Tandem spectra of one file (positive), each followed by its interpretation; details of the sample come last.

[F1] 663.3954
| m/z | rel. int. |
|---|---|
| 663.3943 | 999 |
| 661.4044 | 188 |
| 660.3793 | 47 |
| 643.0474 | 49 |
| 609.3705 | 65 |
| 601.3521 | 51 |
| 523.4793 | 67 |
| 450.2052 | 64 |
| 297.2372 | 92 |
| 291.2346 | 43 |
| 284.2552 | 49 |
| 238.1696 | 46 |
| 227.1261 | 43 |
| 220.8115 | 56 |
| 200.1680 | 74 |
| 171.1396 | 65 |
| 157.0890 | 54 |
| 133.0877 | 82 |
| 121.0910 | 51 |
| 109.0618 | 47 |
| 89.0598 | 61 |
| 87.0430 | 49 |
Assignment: Tentative composition C33H59O13+. This scan alone may not settle the call. RT 6.0 min.

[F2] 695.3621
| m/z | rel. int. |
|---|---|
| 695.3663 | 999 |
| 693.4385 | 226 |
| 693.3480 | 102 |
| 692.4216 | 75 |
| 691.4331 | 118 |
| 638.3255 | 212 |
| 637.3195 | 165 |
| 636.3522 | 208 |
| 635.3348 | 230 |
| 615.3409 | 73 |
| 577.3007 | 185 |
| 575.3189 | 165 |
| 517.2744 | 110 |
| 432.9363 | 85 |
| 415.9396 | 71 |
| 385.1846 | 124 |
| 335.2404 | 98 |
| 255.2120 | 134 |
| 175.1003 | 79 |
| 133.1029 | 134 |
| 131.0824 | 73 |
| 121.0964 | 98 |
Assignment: The ion is C36H55O13+. This scan alone may not settle the call. RT 6.0 min.

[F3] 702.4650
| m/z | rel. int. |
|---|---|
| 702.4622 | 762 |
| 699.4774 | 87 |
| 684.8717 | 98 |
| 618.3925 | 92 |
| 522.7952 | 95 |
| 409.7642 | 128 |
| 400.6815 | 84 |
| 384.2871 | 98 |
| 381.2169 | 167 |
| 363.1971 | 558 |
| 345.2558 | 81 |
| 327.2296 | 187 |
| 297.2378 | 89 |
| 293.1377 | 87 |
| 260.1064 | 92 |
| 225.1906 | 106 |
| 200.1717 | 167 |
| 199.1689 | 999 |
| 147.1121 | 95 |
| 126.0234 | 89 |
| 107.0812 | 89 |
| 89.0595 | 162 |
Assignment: Tentative composition C33H68NO14+. This scan alone may not settle the call. Estimated probability 0.77. RT 6.0 min.
Peaks:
  702.4622: precursor
  384.2871: C25H38NO2+
  345.2558: C26H33+
  327.2296: C22H31O2+
  293.1377: C16H21O5+
  260.1064: C18H14NO+
  199.1689: C12H23O2+
  89.0595: C4H9O2+

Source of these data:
Species: Homo sapiens
Mass spectrometer: maXis impact HD
Method: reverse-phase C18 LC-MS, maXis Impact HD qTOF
Extract: 90% ethanol-water
Material: stool (fecal swab)
Title: American Gut Phase 1 - Metabolomics
